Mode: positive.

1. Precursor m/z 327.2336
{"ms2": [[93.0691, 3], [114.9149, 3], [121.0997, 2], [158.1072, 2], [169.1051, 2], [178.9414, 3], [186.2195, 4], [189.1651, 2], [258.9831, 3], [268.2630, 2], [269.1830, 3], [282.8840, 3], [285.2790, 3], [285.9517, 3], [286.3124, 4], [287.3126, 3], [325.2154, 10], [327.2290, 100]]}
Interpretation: Ion formula probably C20H32NaO2+. This ion alone may not settle the call. tR 10.6 min.

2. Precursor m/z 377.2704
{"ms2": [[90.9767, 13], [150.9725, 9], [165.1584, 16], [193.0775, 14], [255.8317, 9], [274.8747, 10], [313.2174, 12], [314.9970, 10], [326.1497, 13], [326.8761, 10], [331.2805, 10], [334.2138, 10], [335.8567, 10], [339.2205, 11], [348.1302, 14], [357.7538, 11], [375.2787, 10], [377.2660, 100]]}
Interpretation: The ion is C21H38NaO4+. This ion alone may not settle the call. Much of the strong signal is not assigned to this ion. tR 11.1 min.

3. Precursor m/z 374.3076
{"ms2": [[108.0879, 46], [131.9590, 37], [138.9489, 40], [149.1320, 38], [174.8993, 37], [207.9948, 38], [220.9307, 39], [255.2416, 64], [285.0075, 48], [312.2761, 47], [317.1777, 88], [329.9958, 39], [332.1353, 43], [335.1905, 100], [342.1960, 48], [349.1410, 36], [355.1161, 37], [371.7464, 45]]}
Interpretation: Ion formula probably C22H41NNaO2+. This ion alone may not settle the call. tR 11.2 min.

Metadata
Species: Fusobacterium periodonticum
Acquired on: maXis
Material: biofilm extract
Title: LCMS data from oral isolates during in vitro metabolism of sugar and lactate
